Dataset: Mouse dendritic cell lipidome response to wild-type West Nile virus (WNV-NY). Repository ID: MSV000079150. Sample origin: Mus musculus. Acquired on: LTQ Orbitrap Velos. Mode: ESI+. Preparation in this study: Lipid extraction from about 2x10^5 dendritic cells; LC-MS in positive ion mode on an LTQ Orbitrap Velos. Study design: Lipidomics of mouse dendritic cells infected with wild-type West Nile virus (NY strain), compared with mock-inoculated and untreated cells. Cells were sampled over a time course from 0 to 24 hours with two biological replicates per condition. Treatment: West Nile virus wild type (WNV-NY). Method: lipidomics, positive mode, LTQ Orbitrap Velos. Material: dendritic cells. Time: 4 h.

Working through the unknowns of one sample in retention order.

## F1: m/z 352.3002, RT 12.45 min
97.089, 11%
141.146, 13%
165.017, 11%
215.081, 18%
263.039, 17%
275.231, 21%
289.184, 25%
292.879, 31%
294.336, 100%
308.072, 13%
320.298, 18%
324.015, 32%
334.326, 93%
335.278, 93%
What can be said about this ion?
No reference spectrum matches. Formula: undetermined.

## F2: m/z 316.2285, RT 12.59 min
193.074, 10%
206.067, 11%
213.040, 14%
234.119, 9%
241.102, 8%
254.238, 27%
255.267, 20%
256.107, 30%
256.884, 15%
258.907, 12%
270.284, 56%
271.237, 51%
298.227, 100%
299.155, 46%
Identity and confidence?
Best ion formula, uncertain: C18H31NNaO2+. Another ion of the same compound would help confirm this. Much of the strong signal is not assigned to this ion.

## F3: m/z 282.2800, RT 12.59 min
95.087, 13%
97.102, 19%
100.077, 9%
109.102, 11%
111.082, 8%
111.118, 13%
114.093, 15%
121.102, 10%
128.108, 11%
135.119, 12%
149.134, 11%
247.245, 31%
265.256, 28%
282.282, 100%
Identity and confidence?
A weak lead: FA 18:1 amide, C18H35NO, [M+H]+.
Peak formulas, by exact mass: 282.282 C18H36NO+ precursor | 265.256 C18H33O+ loss of NH3 | 247.245 C18H31+ loss of H2O + NH3 | 149.134 C11H17+ loss of C7H19NO | 135.119 C10H15+ loss of C8H21NO | 128.108 C7H14NO+ loss of C11H22 | 121.102 C9H13+ loss of C9H23NO | 114.093 C6H12NO+ loss of C12H24 | 111.118 C8H15+ loss of C10H21NO | 111.082 C7H11O+ loss of C11H25N | 109.102 C8H13+ loss of C10H23NO | 100.077 C5H10NO+ loss of C13H26 | 97.102 C7H13+ loss of C11H23NO | 95.087 C7H11+ loss of C11H25NO

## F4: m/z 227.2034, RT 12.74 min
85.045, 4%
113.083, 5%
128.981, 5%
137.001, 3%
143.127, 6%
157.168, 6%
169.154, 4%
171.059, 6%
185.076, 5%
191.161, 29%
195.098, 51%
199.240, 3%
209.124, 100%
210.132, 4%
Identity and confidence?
Best ion formula, uncertain: C14H27O2+. A better scan would help confirm this. Much of the strong signal is not assigned to this ion.

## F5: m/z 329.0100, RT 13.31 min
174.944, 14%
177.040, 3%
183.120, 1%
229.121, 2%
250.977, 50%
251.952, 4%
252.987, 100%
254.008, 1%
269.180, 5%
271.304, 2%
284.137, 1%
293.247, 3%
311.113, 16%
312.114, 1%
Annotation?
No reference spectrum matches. Formula candidates: C11H9N2O8S+ (score 0.30, explains 45%).

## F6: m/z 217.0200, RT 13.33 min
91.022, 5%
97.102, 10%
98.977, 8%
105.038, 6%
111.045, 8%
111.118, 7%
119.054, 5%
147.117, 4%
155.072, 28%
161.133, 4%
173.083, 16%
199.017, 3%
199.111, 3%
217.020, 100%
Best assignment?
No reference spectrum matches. Formula: undetermined.

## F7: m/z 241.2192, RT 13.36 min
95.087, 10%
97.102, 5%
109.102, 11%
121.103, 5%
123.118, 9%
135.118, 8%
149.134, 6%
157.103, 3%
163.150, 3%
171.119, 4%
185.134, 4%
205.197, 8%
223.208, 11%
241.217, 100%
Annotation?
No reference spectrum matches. Formula candidates: C15H29O2+ (score 0.82, explains 68%). If C15H29O2+: fragment formulas: 223.208 C15H27O+, 205.197 C15H25+, 163.150 C12H19+, 123.118 C9H15+, 121.103 C9H13+, 109.102 C8H13+, 97.102 C7H13+, 95.087 C7H11+. Neutral losses: H2O to 223.208, 2 H2O to 205.197.

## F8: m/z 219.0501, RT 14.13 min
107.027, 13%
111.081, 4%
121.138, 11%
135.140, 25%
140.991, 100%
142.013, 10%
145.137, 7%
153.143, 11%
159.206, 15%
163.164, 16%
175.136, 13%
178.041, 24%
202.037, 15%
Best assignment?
Best ion formula, uncertain: C12H11O2S+. A better scan would help confirm this. Much of the strong signal is not assigned to this ion.

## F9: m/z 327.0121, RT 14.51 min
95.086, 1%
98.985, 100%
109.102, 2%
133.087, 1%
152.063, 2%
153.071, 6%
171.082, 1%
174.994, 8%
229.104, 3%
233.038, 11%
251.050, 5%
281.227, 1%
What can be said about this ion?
Best ion formula, uncertain: C9H19Cl3O4P+.

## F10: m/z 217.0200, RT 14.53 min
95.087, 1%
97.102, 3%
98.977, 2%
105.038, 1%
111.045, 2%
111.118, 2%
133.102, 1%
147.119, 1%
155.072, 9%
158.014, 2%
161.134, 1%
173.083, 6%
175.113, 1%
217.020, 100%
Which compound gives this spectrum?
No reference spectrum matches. Formula: undetermined.

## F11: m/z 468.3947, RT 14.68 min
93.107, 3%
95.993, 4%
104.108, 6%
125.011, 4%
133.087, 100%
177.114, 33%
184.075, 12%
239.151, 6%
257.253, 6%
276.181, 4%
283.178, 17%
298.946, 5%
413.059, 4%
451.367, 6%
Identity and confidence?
Tentatively Hexaethylene glycol monododecyl ether, CCCCCCCCCCCCOCCOCCOCCOCCOCCOCCO or a related isomer (C24H50O7, [M+NH4]+). Class: Organooxygen compounds.
Possible structures for C24H50O7 [M+NH4]+ (probability): 33% Hexaethylene glycol monododecyl ether, CCCCCCCCCCCCOCCOCCOCCOCCOCCOCCO | 67% not listed
Peak formulas, by exact mass: 451.367 C24H51O7+ loss of NH3 | 283.178 C12H27O7+ loss of C12H27N | 239.151 C10H23O6+

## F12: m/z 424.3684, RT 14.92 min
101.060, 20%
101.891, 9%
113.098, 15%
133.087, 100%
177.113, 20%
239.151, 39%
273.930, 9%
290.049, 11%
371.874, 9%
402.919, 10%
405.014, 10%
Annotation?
Likely Laureth-5, CCCCCCCCCCCCOCCOCCOCCOCCOCCO or a close isomer (C22H46O6, [M+NH4]+).
Possible structures for C22H46O6 [M+NH4]+ (probability): 72% Laureth-5, CCCCCCCCCCCCOCCOCCOCCOCCOCCO | 28% not listed
Peak formulas, by exact mass: 239.151 C10H23O6+ loss of C12H27N | 113.098 C7H13O+ | 101.060 C5H9O2+

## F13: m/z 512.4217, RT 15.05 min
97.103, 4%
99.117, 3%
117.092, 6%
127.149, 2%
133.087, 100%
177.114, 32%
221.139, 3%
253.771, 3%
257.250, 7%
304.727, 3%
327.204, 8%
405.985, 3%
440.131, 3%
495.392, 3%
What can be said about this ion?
Tentatively Dodecylheptaglycol, CCCCCCCCCCCCOCCOCCOCCOCCOCCOCCOCCO or a related isomer (C26H54O8, [M+NH4]+). Class: Organooxygen compounds.
Possible structures for C26H54O8 [M+NH4]+ (probability): 36% Dodecylheptaglycol, CCCCCCCCCCCCOCCOCCOCCOCCOCCOCCOCCO | 64% not listed
Peak formulas, by exact mass: 327.204 C14H31O8+ loss of C12H27N | 257.250 C16H33O2+ | 177.114 C8H17O4+ | 133.087 C6H13O3+ | 117.092 C6H13O2+ | 97.103 C7H13+

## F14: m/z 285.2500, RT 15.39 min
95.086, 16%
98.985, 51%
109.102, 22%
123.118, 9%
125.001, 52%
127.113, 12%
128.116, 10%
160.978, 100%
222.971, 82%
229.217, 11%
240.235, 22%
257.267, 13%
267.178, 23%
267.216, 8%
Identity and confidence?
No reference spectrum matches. Formula: undetermined.

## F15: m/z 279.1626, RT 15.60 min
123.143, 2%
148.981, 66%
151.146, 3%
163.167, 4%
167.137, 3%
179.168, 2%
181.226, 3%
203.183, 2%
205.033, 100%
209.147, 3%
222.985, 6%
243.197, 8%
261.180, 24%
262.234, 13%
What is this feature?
The ion is C16H23O4+. A better scan would help confirm this. Much of the strong signal is not assigned to this ion.

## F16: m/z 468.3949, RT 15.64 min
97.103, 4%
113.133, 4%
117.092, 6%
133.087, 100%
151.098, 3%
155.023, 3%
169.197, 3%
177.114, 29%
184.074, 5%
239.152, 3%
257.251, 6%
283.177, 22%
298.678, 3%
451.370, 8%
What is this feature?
Tentatively Hexaethylene glycol monododecyl ether, CCCCCCCCCCCCOCCOCCOCCOCCOCCOCCO or a related isomer (C24H50O7, [M+NH4]+). Class: Organooxygen compounds.
Possible structures for C24H50O7 [M+NH4]+ (probability): 34% Hexaethylene glycol monododecyl ether, CCCCCCCCCCCCOCCOCCOCCOCCOCCOCCO | 66% not listed
Peak formulas, by exact mass: 451.370 C24H51O7+ loss of NH3 | 283.177 C12H27O7+ loss of C12H27N | 257.251 C16H33O2+ | 117.092 C6H13O2+ | 113.133 C8H17+

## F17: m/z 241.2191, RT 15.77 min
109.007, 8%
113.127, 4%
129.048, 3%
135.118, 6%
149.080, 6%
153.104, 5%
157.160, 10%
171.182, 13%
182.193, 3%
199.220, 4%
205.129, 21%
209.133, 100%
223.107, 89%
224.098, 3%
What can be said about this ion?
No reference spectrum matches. Formula: undetermined.

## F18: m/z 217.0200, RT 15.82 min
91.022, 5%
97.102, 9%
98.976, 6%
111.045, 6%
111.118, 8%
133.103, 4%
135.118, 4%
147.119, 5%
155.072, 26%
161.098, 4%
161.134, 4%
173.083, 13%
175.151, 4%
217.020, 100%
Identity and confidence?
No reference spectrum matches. Formula: undetermined.

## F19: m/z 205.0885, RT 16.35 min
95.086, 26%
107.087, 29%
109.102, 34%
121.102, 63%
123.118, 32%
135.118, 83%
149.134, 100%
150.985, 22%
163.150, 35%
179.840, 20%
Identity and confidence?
Best ion formula, uncertain: C12H13O3+. A better scan would help confirm this.

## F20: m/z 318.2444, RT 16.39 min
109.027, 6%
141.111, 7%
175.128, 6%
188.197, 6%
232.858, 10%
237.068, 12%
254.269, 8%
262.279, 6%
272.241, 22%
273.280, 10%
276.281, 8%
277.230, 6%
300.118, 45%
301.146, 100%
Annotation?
Best ion formula, uncertain: C18H33NNaO2+. Another ion of the same compound would help confirm this.

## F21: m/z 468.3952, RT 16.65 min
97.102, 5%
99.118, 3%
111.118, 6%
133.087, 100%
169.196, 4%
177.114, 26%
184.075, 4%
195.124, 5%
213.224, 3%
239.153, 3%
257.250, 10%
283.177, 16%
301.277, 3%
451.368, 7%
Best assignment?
Tentatively Hexaethylene glycol monododecyl ether, CCCCCCCCCCCCOCCOCCOCCOCCOCCOCCO or a related isomer (C24H50O7, [M+NH4]+). Class: Organooxygen compounds.
Possible structures for C24H50O7 [M+NH4]+ (probability): 34% Hexaethylene glycol monododecyl ether, CCCCCCCCCCCCOCCOCCOCCOCCOCCOCCO | 66% not listed
Peak formulas, by exact mass: 451.368 C24H51O7+ loss of NH3 | 283.177 C12H27O7+ loss of C12H27N | 257.250 C16H33O2+ | 195.124 C8H19O5+ | 111.118 C8H15+ | 97.102 C7H13+

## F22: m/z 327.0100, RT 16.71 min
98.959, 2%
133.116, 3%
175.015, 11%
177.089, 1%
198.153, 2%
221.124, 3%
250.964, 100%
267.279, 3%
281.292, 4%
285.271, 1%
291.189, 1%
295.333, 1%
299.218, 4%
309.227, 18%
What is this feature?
Best ion formula, uncertain: C9H19Cl3O4P+. A better scan would help confirm this.

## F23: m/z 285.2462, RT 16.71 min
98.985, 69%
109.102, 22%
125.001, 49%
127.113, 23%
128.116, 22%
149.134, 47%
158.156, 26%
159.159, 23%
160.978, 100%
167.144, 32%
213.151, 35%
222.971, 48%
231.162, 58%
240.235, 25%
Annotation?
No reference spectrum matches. Formula: undetermined.

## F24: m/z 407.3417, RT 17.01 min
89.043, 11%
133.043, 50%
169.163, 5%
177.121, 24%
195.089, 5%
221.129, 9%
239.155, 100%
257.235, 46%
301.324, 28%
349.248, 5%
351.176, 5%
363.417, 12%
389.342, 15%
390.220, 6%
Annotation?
The ion is C22H47O6+. A better scan would help confirm this. Much of the strong signal is not assigned to this ion.

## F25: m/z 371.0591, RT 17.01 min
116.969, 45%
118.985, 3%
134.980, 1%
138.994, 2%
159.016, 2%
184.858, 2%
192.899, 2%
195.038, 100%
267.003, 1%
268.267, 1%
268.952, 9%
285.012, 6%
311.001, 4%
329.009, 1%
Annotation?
Reads as metal adduct ion.

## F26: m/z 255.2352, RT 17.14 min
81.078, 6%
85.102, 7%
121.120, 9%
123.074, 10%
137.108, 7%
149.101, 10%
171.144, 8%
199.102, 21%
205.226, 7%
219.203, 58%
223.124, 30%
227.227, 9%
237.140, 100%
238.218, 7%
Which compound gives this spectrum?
The ion is C16H31O2+. A better scan would help confirm this. Much of the strong signal is not assigned to this ion.

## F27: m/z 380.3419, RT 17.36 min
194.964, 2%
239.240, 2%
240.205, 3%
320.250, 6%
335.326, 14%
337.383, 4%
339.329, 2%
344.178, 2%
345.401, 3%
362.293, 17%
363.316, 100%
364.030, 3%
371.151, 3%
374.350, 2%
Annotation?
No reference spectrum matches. Formula: undetermined. Neutral losses: NH3 to 363.316.

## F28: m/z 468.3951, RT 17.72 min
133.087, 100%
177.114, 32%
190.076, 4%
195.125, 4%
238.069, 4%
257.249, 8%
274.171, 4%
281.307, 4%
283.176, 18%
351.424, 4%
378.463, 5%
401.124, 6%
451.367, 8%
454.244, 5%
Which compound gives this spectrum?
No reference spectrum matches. Formula candidates: C28H51N3NaO+ (score 0.52, explains 34%). The first would be C28H51N3O as [M+Na]+.

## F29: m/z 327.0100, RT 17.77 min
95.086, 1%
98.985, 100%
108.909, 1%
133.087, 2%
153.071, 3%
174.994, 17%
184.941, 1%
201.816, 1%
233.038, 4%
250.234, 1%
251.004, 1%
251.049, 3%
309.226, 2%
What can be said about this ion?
Best ion formula, uncertain: C9H19Cl3O4P+. Class: Organic phosphoric acids and derivatives.
Possible structures for C9H18Cl3O4P [M+H]+ (probability): 30% Tris(1-chloro-2-propyl)phosphate, CC(CCl)OP(=O)(OC(C)CCl)OC(C)CCl | 4% Tris(2-chloropropyl) phosphate, CC(Cl)COP(=O)(OCC(C)Cl)OCC(C)Cl | 66% not listed
